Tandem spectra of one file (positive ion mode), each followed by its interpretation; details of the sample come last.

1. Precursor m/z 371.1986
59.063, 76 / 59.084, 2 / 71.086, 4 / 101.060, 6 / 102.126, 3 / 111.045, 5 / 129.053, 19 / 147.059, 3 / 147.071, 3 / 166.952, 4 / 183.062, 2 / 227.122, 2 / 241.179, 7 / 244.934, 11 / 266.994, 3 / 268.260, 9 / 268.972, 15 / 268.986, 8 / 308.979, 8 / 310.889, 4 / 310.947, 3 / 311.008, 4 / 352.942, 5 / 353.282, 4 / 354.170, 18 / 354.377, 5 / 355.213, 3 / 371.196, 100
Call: Low-mass fragments fit 111.045 C6H7O2+, 71.086 C5H11+. Elutes at 0.2 min.

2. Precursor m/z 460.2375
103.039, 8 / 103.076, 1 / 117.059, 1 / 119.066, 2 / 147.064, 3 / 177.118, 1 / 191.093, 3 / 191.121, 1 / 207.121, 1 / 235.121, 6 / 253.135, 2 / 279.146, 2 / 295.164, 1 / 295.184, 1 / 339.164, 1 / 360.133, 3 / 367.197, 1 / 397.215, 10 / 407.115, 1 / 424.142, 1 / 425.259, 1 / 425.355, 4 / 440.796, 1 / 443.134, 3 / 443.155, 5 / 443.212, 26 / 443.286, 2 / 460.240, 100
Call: Mass differences fit NH3 to 443.212. Low-mass fragments fit 103.076 C5H11O2+, 103.039 C4H7O3+. Elutes at 0.3 min.

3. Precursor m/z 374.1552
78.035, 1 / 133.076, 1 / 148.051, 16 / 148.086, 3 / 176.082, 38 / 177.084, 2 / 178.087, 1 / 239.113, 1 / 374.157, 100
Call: [M+H]+ of C19H22ClN5O; best candidate, uncertain: Trazodone, O=c1n(CCCN2CCN(c3cccc(Cl)c3)CC2)nc2ccccn12. What was isolated is the M+2 isotope of that ion. Confidence 0.63. Elutes at 0.6 min.

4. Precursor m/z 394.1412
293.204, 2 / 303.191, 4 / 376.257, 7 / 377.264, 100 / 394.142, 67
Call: The ion is C19H22ClN5NaO+. Another ion of the same compound would help confirm this. Some main peaks are unassigned, so the spectrum may be mixed. Elutes at 0.6 min.

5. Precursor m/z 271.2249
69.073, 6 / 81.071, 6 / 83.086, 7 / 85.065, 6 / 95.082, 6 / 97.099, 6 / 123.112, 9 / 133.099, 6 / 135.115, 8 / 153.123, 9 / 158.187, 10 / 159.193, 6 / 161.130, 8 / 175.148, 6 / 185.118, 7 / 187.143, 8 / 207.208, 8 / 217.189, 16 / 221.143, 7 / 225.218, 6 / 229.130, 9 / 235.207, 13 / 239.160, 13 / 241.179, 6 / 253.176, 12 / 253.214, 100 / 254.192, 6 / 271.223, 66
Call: Mass differences fit H2O to 253.214. Elutes at 0.7 min.

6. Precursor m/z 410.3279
161.132, 2 / 195.121, 6 / 215.180, 3 / 221.154, 2 / 243.211, 2 / 247.167, 2 / 321.265, 2 / 339.263, 5 / 339.280, 2 / 357.279, 100 C24H37O2+ (loss of 2 H2O + NH3) / 375.291, 16 C24H39O3+ (loss of H2O + NH3) / 393.317, 9 / 410.329, 42 precursor
Call: Likely Deoxycholic acid, CC(CCC(=O)O)C1CCC2C3CCC4CC(O)CCC4(C)C3CC(O)C12C or a close isomer (C24H40O4, [M+NH4]+). Class: Steroids and steroid derivatives. Confidence 0.75. Elutes at 0.7 min.
Structure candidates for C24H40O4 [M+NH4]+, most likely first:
- 0.37 Deoxycholic acid, CC(CCC(=O)O)C1CCC2C3CCC4CC(O)CCC4(C)C3CC(O)C12C
- 0.08 ChenoDeoxyCholic acid, CC(CCC(=O)O)C1CCC2C3C(O)CC4CC(O)CCC4(C)C3CCC12C
- 0.08 Hyodeoxycholic acid, CC(CCC(=O)O)C1CCC2C3CC(O)C4CC(O)CCC4(C)C3CCC12C
- 0.05 CC(CCC(=O)O)C1CCC2C3CCC4CC(O)CCC4(C)C3C(O)CC12C
- 0.04 1beta,3alpha-Dihydroxy-5beta-cholan-24-oic Acid, CC(CCC(=O)O)C1CCC2C3CCC4CC(O)CC(O)C4(C)C3CCC12C
- 0.38 something else

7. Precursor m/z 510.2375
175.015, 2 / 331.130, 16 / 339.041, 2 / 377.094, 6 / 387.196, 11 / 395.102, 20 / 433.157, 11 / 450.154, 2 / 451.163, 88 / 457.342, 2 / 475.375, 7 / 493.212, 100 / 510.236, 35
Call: Mass differences fit NH3 to 493.212, C3H9N to 451.163. Candidate ion formulas, none certain: C31H32N3O4+, score 0.54. Assuming C31H32N3O4+: peaks explained: 493.212 C31H29N2O4+, 451.163 C28H23N2O4+, 433.157 C28H21N2O3+, 395.102 C24H15N2O4+, 387.196 C26H27O3+. Elutes at 0.8 min.

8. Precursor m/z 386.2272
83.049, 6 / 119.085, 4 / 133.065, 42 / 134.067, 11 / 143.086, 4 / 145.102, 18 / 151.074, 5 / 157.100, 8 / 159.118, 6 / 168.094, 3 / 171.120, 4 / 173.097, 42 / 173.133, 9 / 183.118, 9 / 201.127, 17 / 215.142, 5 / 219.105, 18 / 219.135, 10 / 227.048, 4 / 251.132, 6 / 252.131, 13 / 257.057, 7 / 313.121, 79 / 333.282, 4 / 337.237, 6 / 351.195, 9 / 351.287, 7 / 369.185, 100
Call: Low-mass fragments fit 173.133 C13H17+, 157.100 C12H13+, 145.102 C11H13+. Elutes at 0.9 min.

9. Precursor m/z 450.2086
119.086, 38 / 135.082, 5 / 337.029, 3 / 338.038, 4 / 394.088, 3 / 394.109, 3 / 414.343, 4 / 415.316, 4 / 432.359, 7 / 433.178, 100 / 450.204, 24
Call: Low-mass fragments fit 119.086 C9H11+. Candidate ion formulas, none certain: C30H28NO3+, score 0.21. Elutes at 0.9 min.

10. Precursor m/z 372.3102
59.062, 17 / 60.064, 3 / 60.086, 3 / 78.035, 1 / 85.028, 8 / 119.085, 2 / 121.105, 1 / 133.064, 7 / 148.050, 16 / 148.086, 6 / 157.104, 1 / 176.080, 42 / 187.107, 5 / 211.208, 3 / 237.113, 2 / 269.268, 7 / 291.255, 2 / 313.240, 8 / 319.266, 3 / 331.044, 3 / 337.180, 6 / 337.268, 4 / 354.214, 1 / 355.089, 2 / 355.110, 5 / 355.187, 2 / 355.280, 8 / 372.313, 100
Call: Tentative composition C21H42NO4+. Elutes at 1.1 min.

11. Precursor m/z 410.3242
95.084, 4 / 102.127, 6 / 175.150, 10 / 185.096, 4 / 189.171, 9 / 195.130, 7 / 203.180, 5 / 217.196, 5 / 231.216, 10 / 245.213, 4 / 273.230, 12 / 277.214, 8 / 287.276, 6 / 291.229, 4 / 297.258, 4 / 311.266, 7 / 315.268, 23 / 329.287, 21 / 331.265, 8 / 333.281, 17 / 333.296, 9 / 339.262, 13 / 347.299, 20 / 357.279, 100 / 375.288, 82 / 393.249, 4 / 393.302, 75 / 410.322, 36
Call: Mass differences fit H2O + NH3 to 375.288. Low-mass fragments fit 102.127 C6H16N+. Candidate ion formulas, none certain: C24H44NO4+, score 0.32. Elutes at 1.1 min.

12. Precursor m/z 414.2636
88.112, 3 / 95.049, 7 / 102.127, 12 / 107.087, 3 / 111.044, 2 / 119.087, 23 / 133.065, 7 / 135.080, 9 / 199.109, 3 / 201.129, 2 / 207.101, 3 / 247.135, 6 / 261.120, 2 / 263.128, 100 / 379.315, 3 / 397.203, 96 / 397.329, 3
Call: Low-mass fragments fit 119.087 C9H11+, 102.127 C6H16N+. Elutes at 1.1 min.

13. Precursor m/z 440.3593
59.064, 2 / 89.059, 6 C4H9O2+ / 102.128, 2 / 119.082, 2 / 120.085, 1 / 133.062, 2 / 133.085, 7 C6H13O3+ / 177.111, 2 / 185.190, 2 / 229.216, 1 / 239.151, 2 / 273.150, 5 / 273.156, 1 / 273.244, 1 / 283.174, 18 C12H27O7+ / 289.136, 3 / 377.311, 2 / 387.293, 2 / 405.301, 6 / 405.328, 2 / 423.234, 3 / 423.286, 1 / 423.334, 67 C22H47O7+ (loss of NH3) / 440.358, 100 precursor
Call: Tentatively CCCCCCCCCCOCCOCCOCCOCCOCCOCCO or a related isomer (C22H46O7, [M+NH4]+). Class: Organooxygen compounds. Confidence 0.52. Elutes at 1.2 min.
Structure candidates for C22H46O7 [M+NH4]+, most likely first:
- 0.52 CCCCCCCCCCOCCOCCOCCOCCOCCOCCO
- 0.04 CCCCCC(CCC)COCCOCCOCCOCCOCCOCCO
- 0.04 CCCCCCCC(C)COCCOCCOCCOCCOCCOCCO
- 0.03 CC(C)CCCCCCCOCCOCCOCCOCCOCCOCCO
- 0.37 something else

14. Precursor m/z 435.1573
119.087, 2 / 193.014, 26 C9H5O5+ / 211.025, 3 / 229.005, 1 / 305.139, 39 C17H21O5+ / 323.150, 7 / 399.357, 1 / 417.328, 1 / 417.365, 1 / 418.217, 1 / 418.259, 2 / 418.345, 1 / 435.157, 100 precursor
Call: Tentative composition C24H28KO5+. Another ion of the same compound would help confirm this. Confidence 0.58. Elutes at 1.2 min.

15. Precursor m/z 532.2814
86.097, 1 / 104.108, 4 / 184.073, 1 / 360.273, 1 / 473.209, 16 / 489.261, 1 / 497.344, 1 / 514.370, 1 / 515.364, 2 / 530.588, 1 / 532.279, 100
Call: Mass differences fit C3H9N to 473.209. Low-mass fragments fit 104.108 C5H14NO+. Commonly read as 104.108 (choline), though other structures fit. Elutes at 1.2 min.

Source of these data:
Species: Homo sapiens
Study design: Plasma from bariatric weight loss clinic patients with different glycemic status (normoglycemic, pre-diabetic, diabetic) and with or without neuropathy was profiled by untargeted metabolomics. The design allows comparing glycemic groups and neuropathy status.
Sample metadata: material: plasma; neuropathy: absent; clinical group: diabetic; method: reversed-phase LC-MS positive mode QTOF
Data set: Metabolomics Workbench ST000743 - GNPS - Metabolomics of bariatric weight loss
Keywords: Metabolomics Workbench, ST000743, MS analysis
MassIVE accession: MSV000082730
